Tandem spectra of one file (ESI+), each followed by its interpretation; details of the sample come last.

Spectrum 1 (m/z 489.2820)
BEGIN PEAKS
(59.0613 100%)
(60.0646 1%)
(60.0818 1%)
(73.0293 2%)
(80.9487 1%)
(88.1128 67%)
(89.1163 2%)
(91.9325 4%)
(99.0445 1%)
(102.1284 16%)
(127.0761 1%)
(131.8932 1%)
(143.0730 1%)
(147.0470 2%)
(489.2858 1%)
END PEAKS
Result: Low-mass fragments fit 102.1284 C6H16N+, 88.1128 C5H14N+, 59.0613 C2H7N2+. Ranked ion formulas (unconfirmed): C23H41N2O9+, score 0.12. Retention time: 117 s.

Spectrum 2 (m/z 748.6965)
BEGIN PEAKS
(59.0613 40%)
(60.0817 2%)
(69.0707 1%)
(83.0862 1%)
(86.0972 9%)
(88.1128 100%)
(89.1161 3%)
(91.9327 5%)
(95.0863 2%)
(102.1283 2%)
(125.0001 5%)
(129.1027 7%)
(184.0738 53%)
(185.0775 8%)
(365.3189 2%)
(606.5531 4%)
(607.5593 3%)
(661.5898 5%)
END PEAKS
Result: Low-mass fragments fit 88.1128 C5H14N+, 86.0972 C5H12N+, 59.0613 C2H7N2+. Retention time: 821 s.

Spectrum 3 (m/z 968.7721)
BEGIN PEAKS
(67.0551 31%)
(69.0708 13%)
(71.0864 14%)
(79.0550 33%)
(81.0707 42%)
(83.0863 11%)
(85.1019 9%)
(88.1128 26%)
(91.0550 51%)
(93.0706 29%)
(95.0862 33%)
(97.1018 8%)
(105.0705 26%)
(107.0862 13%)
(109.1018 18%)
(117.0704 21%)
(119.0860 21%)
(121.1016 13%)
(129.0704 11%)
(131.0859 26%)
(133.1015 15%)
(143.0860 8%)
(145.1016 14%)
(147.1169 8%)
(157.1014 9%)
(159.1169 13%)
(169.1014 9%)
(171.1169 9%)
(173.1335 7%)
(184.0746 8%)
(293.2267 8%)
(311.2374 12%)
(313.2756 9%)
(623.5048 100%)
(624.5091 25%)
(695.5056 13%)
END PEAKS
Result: The ion is C63H102NO6+. Class: Glycerolipids. A better scan would help confirm this. Confidence 0.94. Retention time: 943 s.
Annotated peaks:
- 67.0551 = C5H7+
- 69.0708 = C5H9+
- 71.0864 = C5H11+
- 79.0550 = C6H7+
- 81.0707 = C6H9+
- 83.0863 = C6H11+
- 85.1019 = C6H13+
- 91.0550 = C7H7+
- 93.0706 = C7H9+
- 95.0862 = C7H11+
- 97.1018 = C7H13+
- 105.0705 = C8H9+
- 107.0862 = C8H11+
- 109.1018 = C8H13+
- 117.0704 = C9H9+
- 119.0860 = C9H11+
- 121.1016 = C9H13+
- 129.0704 = C10H9+
- 131.0859 = C10H11+
- 133.1015 = C10H13+
- 143.0860 = C11H11+
- 145.1016 = C11H13+
- 147.1169 = C11H15+
- 157.1014 = C12H13+
- 159.1169 = C12H15+
- 169.1014 = C13H13+
- 171.1169 = C13H15+
- 173.1335 = C13H17+
- 293.2267 = C22H29+
- 311.2374 = C22H31O+
- 313.2756 = C19H37O3+
- 623.5048 = C41H67O4+
- 695.5056 = C47H67O4+

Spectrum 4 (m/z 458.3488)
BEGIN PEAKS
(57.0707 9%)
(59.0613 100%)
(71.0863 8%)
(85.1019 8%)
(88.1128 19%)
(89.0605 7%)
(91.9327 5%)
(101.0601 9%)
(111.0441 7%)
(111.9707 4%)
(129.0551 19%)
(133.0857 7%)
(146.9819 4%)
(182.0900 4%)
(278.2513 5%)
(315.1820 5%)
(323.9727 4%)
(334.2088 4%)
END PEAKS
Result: The ion is C25H48NO6+. A better scan would help confirm this. Some main peaks are unassigned, so the spectrum may be mixed. Retention time: 239 s.

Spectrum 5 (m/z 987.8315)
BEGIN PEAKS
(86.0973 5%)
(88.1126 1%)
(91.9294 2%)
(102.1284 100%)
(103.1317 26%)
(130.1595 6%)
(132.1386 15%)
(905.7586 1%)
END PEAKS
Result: Best ion formula, uncertain: C63H112NaO6+. This ion alone may not settle the call. Some main peaks are unassigned, so the spectrum may be mixed. Retention time: 991 s.

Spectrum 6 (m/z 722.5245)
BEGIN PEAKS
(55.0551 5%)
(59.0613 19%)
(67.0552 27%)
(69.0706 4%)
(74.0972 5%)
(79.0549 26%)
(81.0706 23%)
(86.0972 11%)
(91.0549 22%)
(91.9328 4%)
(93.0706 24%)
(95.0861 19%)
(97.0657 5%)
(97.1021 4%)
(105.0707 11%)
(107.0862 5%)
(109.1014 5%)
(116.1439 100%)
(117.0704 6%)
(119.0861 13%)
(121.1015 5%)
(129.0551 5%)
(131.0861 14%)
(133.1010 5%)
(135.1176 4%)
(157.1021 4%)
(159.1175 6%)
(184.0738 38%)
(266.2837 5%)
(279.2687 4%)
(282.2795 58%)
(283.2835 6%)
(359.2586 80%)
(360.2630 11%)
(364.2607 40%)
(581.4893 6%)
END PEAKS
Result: Low-mass fragments fit 159.1175 C12H15+, 131.0861 C10H11+, 119.0861 C9H11+, 117.0704 C9H9+, 116.1439 C7H18N+, 109.1014 C8H13+, 107.0862 C8H11+, 105.0707 C8H9+, 95.0861 C7H11+, 93.0706 C7H9+, 91.0549 C7H7+, 86.0972 C5H12N+, 81.0706 C6H9+, 79.0549 C6H7+, 67.0552 C5H7+, 59.0613 C2H7N2+. Retention time: 744 s.

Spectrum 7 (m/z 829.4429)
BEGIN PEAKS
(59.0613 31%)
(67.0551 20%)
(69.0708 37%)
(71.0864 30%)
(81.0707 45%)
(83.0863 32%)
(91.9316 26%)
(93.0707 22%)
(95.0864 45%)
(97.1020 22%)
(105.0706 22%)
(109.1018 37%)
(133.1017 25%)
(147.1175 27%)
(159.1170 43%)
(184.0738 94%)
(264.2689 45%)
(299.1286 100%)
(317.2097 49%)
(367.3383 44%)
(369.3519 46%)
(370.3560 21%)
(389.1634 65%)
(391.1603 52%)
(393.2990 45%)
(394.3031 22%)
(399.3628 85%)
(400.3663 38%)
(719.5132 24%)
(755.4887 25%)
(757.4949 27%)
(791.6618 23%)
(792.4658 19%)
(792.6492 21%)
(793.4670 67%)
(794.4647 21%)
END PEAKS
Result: Precursor loses HCl to 793.4670. Low-mass fragments fit 147.1175 C11H15+, 133.1017 C10H13+, 109.1018 C8H13+, 105.0706 C8H9+, 97.1020 C7H13+, 95.0864 C7H11+, 93.0707 C7H9+, 83.0863 C6H11+, 81.0707 C6H9+, 71.0864 C5H11+, 69.0708 C5H9+, 67.0551 C5H7+, 59.0613 C2H7N2+. Retention time: 946 s.

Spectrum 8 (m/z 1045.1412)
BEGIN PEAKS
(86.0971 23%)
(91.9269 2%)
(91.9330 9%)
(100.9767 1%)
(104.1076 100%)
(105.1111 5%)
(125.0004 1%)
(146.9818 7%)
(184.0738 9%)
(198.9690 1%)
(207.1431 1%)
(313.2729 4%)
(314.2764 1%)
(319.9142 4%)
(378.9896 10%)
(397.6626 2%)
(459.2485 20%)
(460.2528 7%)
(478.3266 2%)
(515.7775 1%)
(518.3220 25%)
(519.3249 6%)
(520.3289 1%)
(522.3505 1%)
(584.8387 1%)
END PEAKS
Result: Low-mass fragments fit 104.1076 C5H14NO+, 86.0971 C5H12N+. Retention time: 237 s.

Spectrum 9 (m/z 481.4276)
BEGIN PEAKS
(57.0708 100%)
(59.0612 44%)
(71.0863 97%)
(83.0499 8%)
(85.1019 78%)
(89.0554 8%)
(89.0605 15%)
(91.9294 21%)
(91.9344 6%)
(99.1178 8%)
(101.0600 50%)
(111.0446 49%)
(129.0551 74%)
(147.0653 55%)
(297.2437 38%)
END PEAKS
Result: Ranked ion formulas (unconfirmed): C30H57O4+, score 0.61. Top candidate: [M+H]+ of C30H56O4. If C30H57O4+: fragments: 297.2437 C18H33O3+, 147.0653 C6H11O4+, 129.0551 C6H9O3+, 111.0446 C6H7O2+, 101.0600 C5H9O2+, 99.1178 C7H15+, 85.1019 C6H13+, 83.0499 C5H7O+, 71.0863 C5H11+, 57.0708 C4H9+. Retention time: 535 s.

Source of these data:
Organism or sample type: Homo sapiens
Instrument: Q-Exactive
Preparation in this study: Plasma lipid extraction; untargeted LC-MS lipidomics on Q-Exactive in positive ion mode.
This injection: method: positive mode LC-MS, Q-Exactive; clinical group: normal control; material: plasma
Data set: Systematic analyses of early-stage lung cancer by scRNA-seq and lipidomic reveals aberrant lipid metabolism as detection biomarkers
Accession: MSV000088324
